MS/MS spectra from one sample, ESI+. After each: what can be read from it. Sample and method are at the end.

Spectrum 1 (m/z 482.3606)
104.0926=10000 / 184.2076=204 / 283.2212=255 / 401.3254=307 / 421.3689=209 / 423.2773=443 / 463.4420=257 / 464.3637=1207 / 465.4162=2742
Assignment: Composition C24H53NO6P+; not identified further. This scan alone may not settle the call. tR 8.4 min.

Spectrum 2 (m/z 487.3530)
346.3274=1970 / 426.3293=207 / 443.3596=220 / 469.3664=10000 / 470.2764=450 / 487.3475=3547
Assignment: Ion formula probably C29H47N2O4+. This scan alone may not settle the call. Much of the strong signal is not assigned to this ion. tR 8.2 min.

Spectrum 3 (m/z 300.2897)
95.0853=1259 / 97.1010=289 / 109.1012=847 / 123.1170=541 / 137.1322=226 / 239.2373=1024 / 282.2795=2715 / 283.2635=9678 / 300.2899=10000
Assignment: Losses from the precursor: NH3 to 283.2635, H2O to 282.2795. Peaks explained: 283.2635 C18H35O2+, 282.2795 C18H36NO+, 239.2373 C16H31O+, 123.1170 C9H15+, 109.1012 C8H13+, 95.0853 C7H11+. [M+H]+ of C18H37NO2; probably Palmitoylethanolamide, CCCCCCCCCCCCCCCC(=O)NCCO or a near isomer. Likely class: Organonitrogen compounds. (p = 0.75). tR 8.9 min.
Ranked candidates for C18H37NO2 [M+H]+: Palmitoylethanolamide, CCCCCCCCCCCCCCCC(=O)NCCO, p=0.75 | 2-aminoethyl hexadecanoate, CCCCCCCCCCCCCCCC(=O)OCCN, p=0.04 | not listed, p=0.21

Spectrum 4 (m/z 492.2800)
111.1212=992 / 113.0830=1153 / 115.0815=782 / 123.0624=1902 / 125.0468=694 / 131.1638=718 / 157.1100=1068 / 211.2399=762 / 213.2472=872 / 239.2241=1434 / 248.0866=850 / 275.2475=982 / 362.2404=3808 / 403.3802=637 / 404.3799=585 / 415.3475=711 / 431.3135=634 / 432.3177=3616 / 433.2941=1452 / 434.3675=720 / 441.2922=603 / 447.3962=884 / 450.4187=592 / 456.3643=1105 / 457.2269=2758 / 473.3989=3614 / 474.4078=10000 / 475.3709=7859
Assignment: Composition C23H42NO10+; not identified further. This scan alone may not settle the call. tR 8.5 min.

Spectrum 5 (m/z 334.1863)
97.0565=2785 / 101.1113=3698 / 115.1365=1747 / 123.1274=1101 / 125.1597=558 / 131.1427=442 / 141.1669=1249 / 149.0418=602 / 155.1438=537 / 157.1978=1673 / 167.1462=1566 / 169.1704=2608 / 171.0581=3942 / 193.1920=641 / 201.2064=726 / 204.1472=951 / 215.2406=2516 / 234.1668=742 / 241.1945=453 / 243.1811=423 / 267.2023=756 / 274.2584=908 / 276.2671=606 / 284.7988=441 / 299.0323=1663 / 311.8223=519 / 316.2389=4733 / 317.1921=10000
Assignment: Ion formula probably C15H28NO7+. This scan alone may not settle the call. tR 8.1 min.

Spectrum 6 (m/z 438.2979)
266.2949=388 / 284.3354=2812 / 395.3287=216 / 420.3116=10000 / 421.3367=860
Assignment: Composition C21H45NO6P+; not identified further. This scan alone may not settle the call. Much of the strong signal is not assigned to this ion. tR 8.5 min.

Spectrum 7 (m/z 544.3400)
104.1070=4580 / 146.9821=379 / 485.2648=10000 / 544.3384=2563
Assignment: Fragments: 485.2648 C25H42O7P+, 104.1070 C5H14NO+. Probably LPC 20:4, C28H50NO7P, as [M+H]+. (p = 0.87). tR 7.8 min.

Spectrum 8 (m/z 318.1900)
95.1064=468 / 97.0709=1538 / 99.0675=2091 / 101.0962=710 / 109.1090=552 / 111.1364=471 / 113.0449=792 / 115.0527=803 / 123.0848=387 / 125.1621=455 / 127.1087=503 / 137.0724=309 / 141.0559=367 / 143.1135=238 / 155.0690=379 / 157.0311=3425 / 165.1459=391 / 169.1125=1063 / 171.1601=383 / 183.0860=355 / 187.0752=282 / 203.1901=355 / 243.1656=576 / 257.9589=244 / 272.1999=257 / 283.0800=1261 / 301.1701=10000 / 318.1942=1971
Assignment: Composition C15H28NO6+; not identified further. This scan alone may not settle the call. Much of the strong signal is not assigned to this ion. tR 8.9 min.

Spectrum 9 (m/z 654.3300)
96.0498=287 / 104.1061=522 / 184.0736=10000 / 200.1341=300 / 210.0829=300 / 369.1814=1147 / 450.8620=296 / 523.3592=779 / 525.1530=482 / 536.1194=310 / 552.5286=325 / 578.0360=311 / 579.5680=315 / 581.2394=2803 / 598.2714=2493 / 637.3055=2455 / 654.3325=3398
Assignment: Losses from the precursor: NH3 to 637.3055. Ion formula probably C33H54NO8P2+. This scan alone may not settle the call. (p = 0.78). tR 8.0 min.

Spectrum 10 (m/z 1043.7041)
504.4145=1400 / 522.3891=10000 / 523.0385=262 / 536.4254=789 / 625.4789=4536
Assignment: Composition C52H105N2O14P2+; not identified further. This scan alone may not settle the call. Much of the strong signal is not assigned to this ion. tR 7.9 min.

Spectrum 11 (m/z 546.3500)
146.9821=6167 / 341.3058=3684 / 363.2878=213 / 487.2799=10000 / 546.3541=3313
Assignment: Fragments: 487.2799 C23H45NaO7P+, 146.9821 C2H5NaO4P+. Probably LPC 18:0, C26H54NO7P, as [M+Na]+. (p = 0.74). tR 8.8 min.

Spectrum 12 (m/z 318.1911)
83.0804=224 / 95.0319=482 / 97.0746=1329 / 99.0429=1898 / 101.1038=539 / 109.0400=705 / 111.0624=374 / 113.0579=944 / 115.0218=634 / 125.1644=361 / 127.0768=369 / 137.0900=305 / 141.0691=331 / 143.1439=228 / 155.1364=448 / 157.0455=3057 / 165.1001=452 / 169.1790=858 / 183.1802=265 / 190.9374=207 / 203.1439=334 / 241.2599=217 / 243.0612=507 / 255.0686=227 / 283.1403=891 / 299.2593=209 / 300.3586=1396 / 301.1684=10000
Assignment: Composition C15H28NO6+; not identified further. This scan alone may not settle the call. tR 8.2 min.

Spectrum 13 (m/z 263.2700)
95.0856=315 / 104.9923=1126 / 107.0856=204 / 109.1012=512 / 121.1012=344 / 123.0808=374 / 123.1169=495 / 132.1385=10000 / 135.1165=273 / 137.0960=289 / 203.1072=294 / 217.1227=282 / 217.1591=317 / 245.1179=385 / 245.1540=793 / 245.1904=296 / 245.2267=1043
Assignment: Peaks explained: 132.1385 C7H18NO+, 123.1169 C9H15+, 109.1012 C8H13+. Ion formula probably C14H35N2O2+. (p = 0.74). tR 8.6 min.

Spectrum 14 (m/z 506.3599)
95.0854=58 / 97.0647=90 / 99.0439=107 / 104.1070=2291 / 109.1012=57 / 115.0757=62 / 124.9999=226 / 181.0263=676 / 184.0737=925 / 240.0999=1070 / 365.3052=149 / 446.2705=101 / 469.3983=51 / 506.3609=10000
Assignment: Fragment formulas: 365.3052 C23H41O3+, 240.0999 C8H19NO5P+, 184.0737 C5H15NO4P+, 181.0263 C5H10O5P+, 124.9999 C2H6O4P+, 104.1070 C5H14NO+. Likely formula C26H52NO6P ([M+H]+, ion C26H53NO6P+). Likely class: Glycerophospholipids. (p = 0.98). tR 8.4 min.

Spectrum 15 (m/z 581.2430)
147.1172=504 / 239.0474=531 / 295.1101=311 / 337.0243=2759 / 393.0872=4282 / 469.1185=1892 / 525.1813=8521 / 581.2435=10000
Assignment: Losses from the precursor: C4H8 to 525.1813. By mass alone: 147.1172 C11H15+. Formula candidates: C29H43O8P2+ (100% of fragment height). tR 8.0 min.

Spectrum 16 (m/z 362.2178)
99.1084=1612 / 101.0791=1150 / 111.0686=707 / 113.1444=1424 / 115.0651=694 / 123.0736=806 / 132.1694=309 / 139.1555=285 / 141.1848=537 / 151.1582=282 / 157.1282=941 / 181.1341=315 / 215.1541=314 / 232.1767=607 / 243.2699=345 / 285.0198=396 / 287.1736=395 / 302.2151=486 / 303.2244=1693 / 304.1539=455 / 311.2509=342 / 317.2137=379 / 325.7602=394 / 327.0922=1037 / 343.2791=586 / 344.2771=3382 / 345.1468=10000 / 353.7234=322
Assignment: Ion formula probably C17H32NO7+. This scan alone may not settle the call. tR 8.3 min.

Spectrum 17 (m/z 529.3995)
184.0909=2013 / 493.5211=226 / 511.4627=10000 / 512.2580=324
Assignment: Ion formula probably C32H53N2O4+. This scan alone may not settle the call. Much of the strong signal is not assigned to this ion. tR 8.1 min.

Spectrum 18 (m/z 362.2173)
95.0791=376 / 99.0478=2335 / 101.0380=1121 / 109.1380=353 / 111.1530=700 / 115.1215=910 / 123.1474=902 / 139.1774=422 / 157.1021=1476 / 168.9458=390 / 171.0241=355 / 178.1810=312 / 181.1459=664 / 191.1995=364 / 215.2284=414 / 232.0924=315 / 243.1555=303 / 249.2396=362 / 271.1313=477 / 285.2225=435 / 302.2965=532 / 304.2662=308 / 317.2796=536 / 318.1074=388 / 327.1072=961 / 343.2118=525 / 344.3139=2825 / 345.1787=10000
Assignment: Composition C17H32NO7+; not identified further. This scan alone may not settle the call. tR 8.9 min.

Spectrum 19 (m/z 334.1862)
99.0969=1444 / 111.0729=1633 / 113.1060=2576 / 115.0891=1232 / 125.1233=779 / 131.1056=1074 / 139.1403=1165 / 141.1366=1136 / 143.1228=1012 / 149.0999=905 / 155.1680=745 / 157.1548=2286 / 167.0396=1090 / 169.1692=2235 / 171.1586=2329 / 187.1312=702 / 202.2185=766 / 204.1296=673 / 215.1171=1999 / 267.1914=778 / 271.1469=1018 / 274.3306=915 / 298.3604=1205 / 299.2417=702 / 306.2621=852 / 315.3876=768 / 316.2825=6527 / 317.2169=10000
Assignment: Composition C15H28NO7+; not identified further. This scan alone may not settle the call. tR 8.9 min.

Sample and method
Organism: Homo sapiens
Acquired on: LTQ Velos ETD
Material: blood plasma
Clinical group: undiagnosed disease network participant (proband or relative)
Method: LC-MS/MS lipidomics, positive mode
Data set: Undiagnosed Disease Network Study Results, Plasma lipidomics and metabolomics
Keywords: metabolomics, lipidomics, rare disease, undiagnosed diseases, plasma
